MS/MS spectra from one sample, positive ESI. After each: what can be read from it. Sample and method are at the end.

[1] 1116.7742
252.2680[13] [C17H34N+]
264.2681[100] [C18H34N+]
265.2715[3]
282.2785[14] [C18H36NO+]
614.6223[4]
Annotation: Tentatively iGb3Cer d18:1/24:1, CCCCCCCCC=CCCCCCCCCCCCCCC(=O)NC(COC1OC(CO)C(OC2OC(CO)C(O)C(OC3OC(CO)C(O)C(O)C3O)C2O)C(O)C1O)C(O)C=CCCCCCCCCCCCCC or a related isomer (C60H111NO18, [M+H-H2O]+). Class: Sphingolipids. Confidence 0.51. RT = 60.0 min

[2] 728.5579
337.3438[6]
339.3275[23]
364.3180[24]
365.3623[10]
390.3128[100] [C21H45NO3P+]
391.0196[7]
392.3638[26]
587.5876[4]
710.6272[20]
Annotation: Tentative composition C41H79NO7P+. This scan alone may not settle the call. Confidence 0.76. RT = 60.2 min

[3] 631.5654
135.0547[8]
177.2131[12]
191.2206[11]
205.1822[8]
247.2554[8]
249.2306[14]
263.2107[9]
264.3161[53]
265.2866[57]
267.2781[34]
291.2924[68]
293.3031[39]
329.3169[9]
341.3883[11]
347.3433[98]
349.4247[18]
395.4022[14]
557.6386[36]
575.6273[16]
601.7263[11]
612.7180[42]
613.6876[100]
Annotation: Tentative composition C41H75O4+. This scan alone may not settle the call. Some main peaks are unassigned, so the spectrum may be mixed. RT = 60.2 min

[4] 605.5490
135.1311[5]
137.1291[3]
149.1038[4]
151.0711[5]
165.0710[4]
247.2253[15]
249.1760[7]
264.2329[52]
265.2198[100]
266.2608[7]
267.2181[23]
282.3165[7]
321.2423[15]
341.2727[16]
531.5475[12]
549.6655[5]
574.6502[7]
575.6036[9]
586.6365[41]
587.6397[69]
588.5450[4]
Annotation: Ion formula C39H73O4+; adduct and structure open. This scan alone may not settle the call. RT = 60.2 min

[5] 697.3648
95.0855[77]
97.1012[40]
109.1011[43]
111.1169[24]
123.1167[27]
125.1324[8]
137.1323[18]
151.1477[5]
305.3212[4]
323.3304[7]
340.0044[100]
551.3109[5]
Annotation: Ranked ion formulas (unconfirmed): C36H54N2NaO10+ (score 0.09, explains 86%). Low-mass fragments fit 137.1323 C10H17+, 125.1324 C9H17+, 123.1167 C9H15+, 111.1169 C8H15+, 109.1011 C8H13+, 97.1012 C7H13+, 95.0855 C7H11+. RT = 60.2 min

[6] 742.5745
93.0699[7] [C7H9+]
95.0855[28] [C7H11+]
97.1012[20] [C7H13+]
107.0856[9] [C8H11+]
109.1012[21] [C8H13+]
111.1168[9] [C8H15+]
121.1011[20] [C9H13+]
123.1167[9] [C9H15+]
135.1167[19] [C10H15+]
149.1324[11] [C11H17+]
163.1480[5] [C12H19+]
184.0733[14] [C5H15NO4P+]
265.2527[5] [C18H33O+]
279.2683[5] [C19H35O+]
292.2996[19] [C20H38N+]
306.3156[18] [C21H40N+]
339.2892[100] [C21H39O3+]
353.3047[96] [C22H41O3+]
365.3052[15] [C23H41O3+]
379.3205[6] [C24H43O3+]
390.2761[14] [C20H41NO4P+]
404.2925[13]
Annotation: Tentative composition C42H81NO7P+. RT = 60.3 min

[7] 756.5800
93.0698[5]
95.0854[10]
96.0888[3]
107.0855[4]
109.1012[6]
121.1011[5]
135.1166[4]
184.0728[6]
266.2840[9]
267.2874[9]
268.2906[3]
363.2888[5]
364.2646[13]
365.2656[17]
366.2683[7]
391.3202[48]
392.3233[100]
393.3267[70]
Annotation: Low-mass fragments fit 109.1012 C8H13+, 95.0854 C7H11+, 93.0698 C7H9+. RT = 60.3 min

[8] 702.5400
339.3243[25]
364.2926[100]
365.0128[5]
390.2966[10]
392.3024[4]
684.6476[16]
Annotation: Ion formula C39H77NO7P+; adduct and structure open. This scan alone may not settle the call. RT = 60.3 min

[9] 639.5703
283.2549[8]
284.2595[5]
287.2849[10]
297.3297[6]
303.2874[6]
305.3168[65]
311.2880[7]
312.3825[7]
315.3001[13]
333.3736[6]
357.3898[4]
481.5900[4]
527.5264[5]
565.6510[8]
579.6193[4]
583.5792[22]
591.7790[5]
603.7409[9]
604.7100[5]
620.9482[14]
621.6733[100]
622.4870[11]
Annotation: Tentative composition C43H75O3+. This scan alone may not settle the call. RT = 60.5 min

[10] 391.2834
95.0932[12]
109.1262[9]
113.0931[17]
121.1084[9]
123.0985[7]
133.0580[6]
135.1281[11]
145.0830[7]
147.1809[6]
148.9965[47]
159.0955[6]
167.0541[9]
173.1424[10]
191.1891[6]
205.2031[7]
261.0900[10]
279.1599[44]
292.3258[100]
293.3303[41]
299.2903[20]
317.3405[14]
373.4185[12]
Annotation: Tentative composition C24H39O4+. RT = 60.6 min

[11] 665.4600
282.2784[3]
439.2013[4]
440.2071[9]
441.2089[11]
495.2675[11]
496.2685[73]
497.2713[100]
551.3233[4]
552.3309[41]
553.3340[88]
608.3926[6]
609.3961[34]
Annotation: Tentative composition C42H64O4P+. What was isolated is the M+2 isotope of that ion. RT = 60.7 min

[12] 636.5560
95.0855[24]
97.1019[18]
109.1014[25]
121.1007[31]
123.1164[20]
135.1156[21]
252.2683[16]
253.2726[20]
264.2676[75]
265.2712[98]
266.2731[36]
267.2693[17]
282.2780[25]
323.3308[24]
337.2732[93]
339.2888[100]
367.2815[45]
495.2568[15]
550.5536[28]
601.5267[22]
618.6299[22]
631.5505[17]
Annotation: Tentative composition C39H74NO5+. RT = 60.7 min

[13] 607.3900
495.3102[10]
551.3651[100] [C35H52O3P+ loss of C3H4O]
Annotation: C38H56O4P+; most likely C38H55O4P as [M+H]+. No structure assigned. This scan alone may not settle the call. Confidence 0.75. RT = 60.8 min.
Possible structures for C38H55O4P [M+H]+ (probability): CC(C)(C)c1ccc(OP(=O)(Oc2ccc(C(C)(C)C)cc2C(C)(C)C)Oc2ccc(C(C)(C)C)cc2C(C)(C)C)cc1 (in silico) (0.11) | (2-tert-butylphenyl) bis(2,4-ditert-butylphenyl) phosphate, CC(C)(C)c1ccc(OP(=O)(Oc2ccccc2C(C)(C)C)Oc2ccc(C(C)(C)C)cc2C(C)(C)C)c(C(C)(C)C)c1 (0.05) | other (0.84)

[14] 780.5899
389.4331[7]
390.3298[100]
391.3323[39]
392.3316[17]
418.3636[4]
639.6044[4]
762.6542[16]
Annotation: Likely the lipid PE 40:3 (C45H84NO8P, [M+H-H2O]+). Confidence 0.80. RT = 60.9 min

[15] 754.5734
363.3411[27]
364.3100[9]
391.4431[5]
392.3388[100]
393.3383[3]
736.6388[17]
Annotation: Ion formula C43H81NO7P+; adduct and structure open. This scan alone may not settle the call. RT = 61.1 min

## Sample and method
Species: Homo sapiens
Instrument: LTQ Orbitrap Velos
Preparation in this study: MPLEx chloroform/methanol extraction; lipid (organic) phase analysed by LC-MS/MS on LTQ Orbitrap Velos, positive mode, HSS T3 column.
Study design: Primary human airway epithelial cells were infected with icMERS-CoV or mock-infected and collected over a time course (0 to 48 h) for lipidomics. The design allows comparison of infected versus mock cells at matched time points.
Treatment: icMERS-CoV infection
Extract: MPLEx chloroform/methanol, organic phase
Time: 0 h
Method: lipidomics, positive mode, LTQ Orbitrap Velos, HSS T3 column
Material: primary human airway epithelial cells
Project: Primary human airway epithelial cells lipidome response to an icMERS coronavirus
